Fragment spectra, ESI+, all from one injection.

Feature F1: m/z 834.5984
    (137.1373, 0.02)
    (146.9843, 0.58)
    (164.9930, 0.04)
    (184.0747, 1.00)
    (185.0782, 0.05)
    (491.2463, 0.03)
    (550.3317, 0.03)
    (629.5510, 0.14) <C41H73O4+>
    (630.5551, 0.07)
    (649.5178, 0.14)
    (650.5215, 0.06)
    (651.4429, 0.05) <C37H64O7P+>
    (651.5311, 0.37)
    (652.5361, 0.15)
    (653.5297, 0.04)
    (773.5075, 0.06)
    (775.3981, 0.02)
    (775.5298, 0.21) <C45H76O8P+ loss of C3H9N>
    (776.5238, 0.11) <C44H75NO8P+ loss of C4H10>
    (777.5299, 0.03)
    (832.5765, 0.06)
    (834.6021, 0.22) <C48H85NO8P+ precursor>
What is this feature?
Likely the lipid PC 40:6 (C48H84NO8P, [M+H]+). This scan alone may not settle the call. Confidence 0.70. tR 7.5 min.

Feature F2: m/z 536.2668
    (148.0044, 1.00) <C2H7NNaO3S+>
    (149.0064, 0.05)
    (150.0011, 0.04)
    (209.1333, 0.04)
    (335.2294, 0.03)
    (353.2640, 0.04)
    (375.2349, 0.06)
    (393.2416, 0.16)
    (394.2358, 0.04)
    (411.2487, 0.49) <C24H36NaO4+>
    (412.2481, 0.14)
    (484.2488, 0.04)
    (500.2476, 0.22)
    (501.2209, 0.05)
    (501.2569, 0.05)
    (516.2325, 0.03)
    (518.1754, 0.04)
    (518.2563, 0.32) <C26H41NNaO6S+ loss of H2O>
    (519.2644, 0.11)
    (520.2393, 0.04)
    (520.2663, 0.05)
    (536.2619, 0.13) <C26H43NNaO7S+ precursor>
Best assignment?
Tentatively CC(CCC(=O)NCCS(=O)(=O)O)C1CCC2C3C(O)CC4CC(O)CCC4(C)C3CC(=O)C12C or a related isomer (C26H43NO7S, [M+Na]+). Confidence 0.61. tR 4.1 min.

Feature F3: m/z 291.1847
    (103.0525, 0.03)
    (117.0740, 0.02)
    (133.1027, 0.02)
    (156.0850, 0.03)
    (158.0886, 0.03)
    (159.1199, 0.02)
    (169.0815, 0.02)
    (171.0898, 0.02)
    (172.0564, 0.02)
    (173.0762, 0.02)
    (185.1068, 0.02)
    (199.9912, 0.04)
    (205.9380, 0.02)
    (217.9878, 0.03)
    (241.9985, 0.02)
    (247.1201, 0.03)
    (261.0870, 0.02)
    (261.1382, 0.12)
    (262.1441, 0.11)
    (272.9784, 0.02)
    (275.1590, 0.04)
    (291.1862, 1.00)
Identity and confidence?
Tentative composition C20H23N2+. tR 4.4 min.

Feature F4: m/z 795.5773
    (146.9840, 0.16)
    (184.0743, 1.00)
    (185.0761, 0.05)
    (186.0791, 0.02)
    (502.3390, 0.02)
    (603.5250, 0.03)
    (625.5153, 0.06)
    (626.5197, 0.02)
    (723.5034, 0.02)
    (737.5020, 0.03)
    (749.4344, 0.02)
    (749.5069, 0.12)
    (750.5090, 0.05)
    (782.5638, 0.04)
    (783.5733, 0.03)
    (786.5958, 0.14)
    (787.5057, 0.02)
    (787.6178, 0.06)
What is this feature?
Tentative composition C45H81NO8P+. What was isolated is the M+1 isotope of that ion. Confidence 0.54. tR 6.8 min.

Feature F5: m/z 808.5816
    (95.0825, 0.02)
    (146.9834, 0.48)
    (164.9952, 0.03)
    (184.0735, 1.00) <C5H15NO4P+>
    (185.0751, 0.05)
    (245.2278, 0.02)
    (503.3281, 0.02)
    (506.3593, 0.03)
    (603.5319, 0.11) <C39H71O4+>
    (604.5099, 0.04)
    (604.5550, 0.05)
    (606.5530, 0.02)
    (625.4139, 0.02)
    (625.5110, 0.23)
    (626.4683, 0.05)
    (626.5178, 0.07)
    (627.5070, 0.03)
    (749.5051, 0.14) <C43H74O8P+ loss of C3H9N>
    (750.5134, 0.09)
    (808.5887, 0.14) <C46H83NO8P+ precursor>
What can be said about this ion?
Likely the lipid PC 38:5 (C46H82NO8P, [M+H]+). This scan alone may not settle the call. Confidence 0.83. tR 5.8 min.

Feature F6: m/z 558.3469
    (107.0866, 0.07) <C8H11+>
    (126.0228, 0.19) <C2H8NO3S+>
    (145.1032, 0.22) <C8H17S+>
    (159.1183, 0.16)
    (173.1340, 0.10)
    (185.1311, 0.07) <C14H17+>
    (199.1478, 0.14) <C15H19+>
    (211.1478, 0.08) <C16H19+>
    (213.1658, 0.19) <C13H25S+>
    (214.1670, 0.08)
    (222.0755, 0.07) <C11H12NO4+>
    (227.1795, 0.18) <C17H23+>
    (241.1963, 0.20)
    (250.1121, 0.26) <C10H20NO4S+>
    (253.1924, 0.16) <C19H25+>
    (255.2106, 0.20) <C19H27+>
    (269.1900, 0.07) <C19H25O+>
    (379.2959, 0.49) <C27H39O+>
    (380.3044, 0.14)
    (460.2501, 0.09) <C26H38NO4S+ loss of C3H14O3>
    (504.3115, 1.00) <C29H46NO4S+ loss of 3 H2O>
    (505.3171, 0.47)
Which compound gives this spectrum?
Tentatively CC(CCCC(C)C1CCC2C3C(O)CC4CC(O)CCC4(C)C3CC(O)C12C)C(=O)NCCS(=O)(=O)O or a related isomer (C29H51NO7S, [M+H]+). Confidence 0.51. tR 4.9 min.
Candidates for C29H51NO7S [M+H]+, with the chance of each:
  CC(CCCC(C)C1CCC2C3C(O)CC4CC(O)CCC4(C)C3CC(O)C12C)C(=O)NCCS(=O)(=O)O 0.27
  CC(CCCC(C)C1C(O)CC2C3C(O)CC4CC(O)CCC4(C)C3CCC21C)C(=O)NCCS(=O)(=O)O (in silico) 0.06
  CC(CCCC(C)C1CCC2C3C(O)CC4CC(O)CC(O)C4(C)C3CCC12C)C(=O)NCCS(=O)(=O)O 0.05
  none of these 0.62

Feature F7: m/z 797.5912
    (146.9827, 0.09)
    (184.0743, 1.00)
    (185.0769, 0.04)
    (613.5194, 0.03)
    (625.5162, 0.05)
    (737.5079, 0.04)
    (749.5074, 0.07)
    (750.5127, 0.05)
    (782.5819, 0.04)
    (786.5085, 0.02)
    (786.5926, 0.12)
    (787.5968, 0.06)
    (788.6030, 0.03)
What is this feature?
Tentative composition C45H83NO8P+. tR 7.0 min.

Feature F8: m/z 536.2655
    (147.9512, 0.07)
    (148.0048, 1.00)
    (149.0163, 0.06)
    (150.0060, 0.13)
    (172.1394, 0.05)
    (213.1559, 0.06)
    (230.0412, 0.09) <C10H9NNaO4+>
    (337.2510, 0.08)
    (375.2249, 0.07)
    (393.2424, 0.22)
    (411.2452, 0.17)
    (412.2540, 0.07) <C22H38NO4S+>
    (413.2654, 0.06)
    (484.2505, 0.17)
    (500.2426, 0.32)
    (501.2247, 0.07)
    (501.2507, 0.09)
    (518.1688, 0.07)
    (518.2517, 0.20) <C26H41NNaO6S+ loss of H2O>
    (519.2376, 0.06) <C26H40NaO7S+ loss of NH3>
    (520.2453, 0.07)
    (536.2614, 0.06) <C26H43NNaO7S+ precursor>
Best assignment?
Ion C26H43NNaO7S+, likely [M+Na]+ of C26H43NO7S; structure open. Confidence 0.89. tR 4.2 min.
Candidates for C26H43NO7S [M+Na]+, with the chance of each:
  CC(CCC(=O)NCCS(=O)(=O)O)C1CCC2C3C(O)CC4CC(O)CCC4(C)C3CC(=O)C12C 0.12
  none of these 0.88

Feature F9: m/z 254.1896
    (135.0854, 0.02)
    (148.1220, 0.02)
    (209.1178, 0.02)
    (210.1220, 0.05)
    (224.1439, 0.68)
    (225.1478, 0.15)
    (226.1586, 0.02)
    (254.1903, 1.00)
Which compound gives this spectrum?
Ranked ion formulas (unconfirmed): C18H24N+ 0.79. The first would be C18H23N as [M+H]+. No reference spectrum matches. tR 4.0 min.

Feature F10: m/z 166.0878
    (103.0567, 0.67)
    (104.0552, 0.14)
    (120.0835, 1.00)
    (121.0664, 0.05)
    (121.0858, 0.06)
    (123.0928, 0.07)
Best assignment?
Precursor loses CH2O2 to 120.0835. Formula: undetermined. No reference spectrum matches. tR 0.5 min.

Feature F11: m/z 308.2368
    (160.0757, 0.01)
    (160.1076, 0.01)
    (174.1288, 0.03) <C12H16N+>
    (176.1548, 0.01)
    (187.1404, 0.01)
    (188.1408, 0.02)
    (192.1111, 0.01)
    (203.8944, 0.01)
    (227.0457, 0.01)
    (236.1332, 0.02)
    (237.1469, 0.02)
    (250.1591, 0.08) <C18H20N+ loss of C4H10>
    (251.1465, 0.03)
    (264.1066, 0.01)
    (264.1726, 0.11) <C19H22N+ loss of C3H8>
    (265.1774, 0.05)
    (278.1802, 0.02)
    (278.1960, 0.02)
    (279.0710, 0.02)
    (308.2368, 1.00) <C22H30N+ precursor>
Best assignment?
Tentative composition C22H30N+. Confidence 0.90. tR 5.0 min.

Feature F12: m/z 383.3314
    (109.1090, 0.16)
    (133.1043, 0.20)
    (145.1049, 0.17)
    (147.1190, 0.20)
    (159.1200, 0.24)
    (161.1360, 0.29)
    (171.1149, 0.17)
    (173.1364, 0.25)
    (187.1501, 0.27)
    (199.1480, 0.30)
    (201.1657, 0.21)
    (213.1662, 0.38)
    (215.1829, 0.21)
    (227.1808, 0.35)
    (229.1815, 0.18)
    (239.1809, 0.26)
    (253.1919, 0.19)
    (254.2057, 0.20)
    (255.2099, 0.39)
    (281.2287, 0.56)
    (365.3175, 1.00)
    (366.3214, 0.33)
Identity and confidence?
Ion formula C27H43O+; adduct and structure open. This scan alone may not settle the call. Some main peaks are unassigned, so the spectrum may be mixed. tR 5.5 min.

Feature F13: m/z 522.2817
    (102.0530, 0.03)
    (126.0248, 0.07)
    (147.1193, 0.04) <C8H19S+>
    (148.0062, 1.00) <C4H6NO3S+>
    (149.0066, 0.07)
    (150.0018, 0.13)
    (184.0782, 0.03)
    (222.0851, 0.04)
    (255.1795, 0.03)
    (292.2005, 0.03)
    (319.2332, 0.03)
    (319.2633, 0.03)
    (338.2570, 0.04)
    (361.2484, 0.04)
    (394.2887, 0.04)
    (413.2620, 0.03)
    (486.2541, 0.14)
    (487.2463, 0.04)
    (487.2747, 0.04)
    (504.2785, 0.08) <C26H43NNaO5S+ loss of H2O>
    (520.2313, 0.08)
    (520.2732, 0.08)
Annotation?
Ion C26H45NNaO6S+, likely [M+Na]+ of C26H45NO6S; structure open. This scan alone may not settle the call. Confidence 0.75. tR 4.4 min.
Candidates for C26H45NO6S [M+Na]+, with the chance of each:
  Taurodeoxycholic acid, CC(CCC(=O)NCCS(=O)(=O)O)C1CCC2C3CCC4CC(O)CCC4(C)C3CC(O)C12C 0.10
  CC(CCC(=O)NCCS(=O)(=O)O)C1CCC2C1C(C)CC1C2C(O)CC2CC(O)CCC21C 0.03
  none of these 0.87

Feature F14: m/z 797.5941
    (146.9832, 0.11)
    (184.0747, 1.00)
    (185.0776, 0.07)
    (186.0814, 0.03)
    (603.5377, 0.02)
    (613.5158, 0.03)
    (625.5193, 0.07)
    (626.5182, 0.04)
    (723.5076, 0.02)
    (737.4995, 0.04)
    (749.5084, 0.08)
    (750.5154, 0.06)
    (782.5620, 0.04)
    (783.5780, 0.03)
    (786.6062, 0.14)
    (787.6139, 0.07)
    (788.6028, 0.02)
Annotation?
Tentative composition C45H83NO8P+. tR 7.0 min.

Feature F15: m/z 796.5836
    (146.9829, 0.21)
    (184.0745, 1.00)
    (185.0754, 0.05)
    (591.5312, 0.02)
    (599.4911, 0.02)
    (613.5162, 0.08) <C40H69O4+>
    (614.5226, 0.04) <C36H73NO4P+>
    (625.5166, 0.08)
    (626.5183, 0.03)
    (723.4902, 0.02)
    (737.5066, 0.11) <C42H74O8P+ loss of C3H9N>
    (738.5137, 0.06)
    (749.5121, 0.12)
    (750.5232, 0.05)
    (780.5526, 0.04)
    (782.5643, 0.06) <C44H81NO8P+ loss of CH2>
    (783.5749, 0.04)
    (786.5991, 0.11)
    (787.5996, 0.06)
    (796.5817, 0.26) <C45H83NO8P+ precursor>
Which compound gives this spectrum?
Ion C45H83NO8P+, likely [M+H]+ of C45H82NO8P; structure open. Confidence 0.85. tR 7.9 min.

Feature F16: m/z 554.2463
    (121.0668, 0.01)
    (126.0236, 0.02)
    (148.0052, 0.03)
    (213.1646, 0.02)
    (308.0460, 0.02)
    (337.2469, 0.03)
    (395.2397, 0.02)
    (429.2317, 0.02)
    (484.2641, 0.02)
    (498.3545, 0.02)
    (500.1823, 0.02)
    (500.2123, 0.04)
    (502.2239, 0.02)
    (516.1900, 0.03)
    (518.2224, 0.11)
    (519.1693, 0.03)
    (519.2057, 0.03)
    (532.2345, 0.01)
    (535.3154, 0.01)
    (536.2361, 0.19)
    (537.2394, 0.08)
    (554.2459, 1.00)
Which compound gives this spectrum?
Tentative composition C29H36N3O8+. This scan alone may not settle the call. tR 4.4 min.

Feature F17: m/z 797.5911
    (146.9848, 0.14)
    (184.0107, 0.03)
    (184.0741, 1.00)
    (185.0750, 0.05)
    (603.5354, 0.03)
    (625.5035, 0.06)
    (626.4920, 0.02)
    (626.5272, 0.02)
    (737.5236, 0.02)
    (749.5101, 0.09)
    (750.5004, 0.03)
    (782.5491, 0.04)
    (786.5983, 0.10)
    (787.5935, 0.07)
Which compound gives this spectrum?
Tentative composition C45H83NO8P+. tR 6.9 min.

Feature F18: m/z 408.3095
    (100.0787, 0.26)
    (133.1023, 0.17) <C10H13+>
    (145.1029, 0.21)
    (157.1020, 0.25) <C12H13+>
    (159.1188, 0.37)
    (171.1175, 0.20) <C13H15+>
    (185.1329, 0.24) <C14H17+>
    (197.1320, 0.17) <C15H17+>
    (199.1487, 0.43) <C15H19+>
    (209.1313, 0.75) <C16H17+>
    (211.1487, 0.31) <C16H19+>
    (213.1650, 0.68) <C16H21+>
    (225.1653, 0.22)
    (227.1439, 0.70)
    (227.1789, 0.38)
    (228.1448, 0.17)
    (229.1566, 0.18)
    (319.2356, 0.53)
    (337.2511, 1.00) <C24H33O+ loss of H9NO3>
    (338.2523, 0.26)
    (354.2772, 0.76) <C24H36NO+ loss of 3 H2O>
    (355.2762, 0.31)
Annotation?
Ion C24H42NO4+, likely [M+H]+ of C24H41NO4; structure open. Confidence 0.89. tR 4.6 min.
Candidates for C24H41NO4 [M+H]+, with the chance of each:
  CC(CCC(N)=O)C1CCC2C3C(O)CC4CC(O)CCC4(C)C3CC(O)C12C 0.45
  CC(CCC(=O)O)C1CCC2C3C(O)CC4CC(N)CCC4(C)C3CC(O)C12C 0.05
  none of these 0.50

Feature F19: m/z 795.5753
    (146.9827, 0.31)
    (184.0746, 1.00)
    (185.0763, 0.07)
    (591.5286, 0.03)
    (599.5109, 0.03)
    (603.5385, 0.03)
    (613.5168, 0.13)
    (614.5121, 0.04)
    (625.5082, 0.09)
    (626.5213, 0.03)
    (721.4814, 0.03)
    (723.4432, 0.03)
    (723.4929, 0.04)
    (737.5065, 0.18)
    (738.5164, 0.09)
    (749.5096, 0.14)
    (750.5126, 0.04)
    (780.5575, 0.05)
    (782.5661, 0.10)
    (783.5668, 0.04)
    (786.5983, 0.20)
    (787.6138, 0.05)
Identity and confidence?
Tentative composition C45H81NO8P+. tR 8.0 min.

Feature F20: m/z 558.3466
    (126.0241, 0.27)
    (145.1036, 0.20) <C8H17S+>
    (159.1195, 0.22) <C9H19S+>
    (173.1297, 0.08)
    (185.1353, 0.10) <C11H21S+>
    (199.1500, 0.10) <C12H23S+>
    (201.1644, 0.09) <C15H21+>
    (213.1655, 0.22) <C13H25S+>
    (227.1812, 0.24) <C14H27S+>
    (241.1929, 0.15) <C18H25+>
    (250.1105, 0.21) <C10H20NO4S+>
    (251.1830, 0.10)
    (253.1988, 0.26) <C16H29S+>
    (255.2120, 0.13)
    (281.2263, 0.10) <C21H29+>
    (379.2988, 0.55) <C27H39O+>
    (380.2990, 0.11)
    (460.2476, 0.08)
    (504.3134, 1.00) <C29H46NO4S+ loss of 3 H2O>
    (505.3137, 0.39)
    (506.3193, 0.14)
    (534.2191, 0.23)
What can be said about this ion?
Tentatively CC(CCCC(C)C1CCC2C3C(O)CC4CC(O)CCC4(C)C3CC(O)C12C)C(=O)NCCS(=O)(=O)O or a related isomer (C29H51NO7S, [M+H]+). Confidence 0.51. tR 4.9 min.
Candidates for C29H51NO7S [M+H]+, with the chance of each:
  CC(CCCC(C)C1CCC2C3C(O)CC4CC(O)CCC4(C)C3CC(O)C12C)C(=O)NCCS(=O)(=O)O 0.39
  none of these 0.61

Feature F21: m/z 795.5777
    (146.9821, 0.14)
    (165.0000, 0.02)
    (184.0749, 1.00) <C12H10NO+>
    (185.0777, 0.10)
    (186.0816, 0.03)
    (603.5031, 0.02)
    (603.5464, 0.03)
    (625.5175, 0.10)
    (626.5104, 0.03)
    (656.5723, 0.02)
    (737.5036, 0.02)
    (749.5062, 0.11)
    (750.5027, 0.04)
    (782.5582, 0.05)
    (783.5685, 0.03)
    (786.5961, 0.11)
    (787.6002, 0.03)
Annotation?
A weak lead: PC 33:1;O2, C41H80NO10P, [M+NH4]+. This scan alone may not settle the call. Confidence 0.50. tR 6.7 min.

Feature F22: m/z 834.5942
    (146.9814, 0.32)
    (164.9973, 0.02)
    (184.0156, 0.06) <C7H7NO3P+>
    (184.0734, 1.00) <C5H15NO4P+>
    (185.0754, 0.06)
    (502.3351, 0.03)
    (503.3341, 0.03)
    (625.5063, 0.03)
    (629.5324, 0.08)
    (649.5197, 0.08)
    (650.4672, 0.03)
    (650.5225, 0.04)
    (651.4562, 0.03)
    (651.5330, 0.12)
    (652.5349, 0.08)
    (653.5432, 0.06)
    (773.4917, 0.03)
    (775.4326, 0.03)
    (775.5139, 0.09)
    (776.5232, 0.03)
    (808.5732, 0.05)
    (834.5906, 0.11) <C48H85NO8P+ precursor>
Annotation?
Ion C48H85NO8P+, likely [M+H]+ of C48H84NO8P; structure open. Confidence 0.76. tR 6.6 min.

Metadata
Source given for the study: animalia
Instrument: maXis
Preparation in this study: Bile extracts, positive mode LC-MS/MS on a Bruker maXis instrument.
Material: bile
Method: positive mode LC-MS/MS, maXis
Dataset: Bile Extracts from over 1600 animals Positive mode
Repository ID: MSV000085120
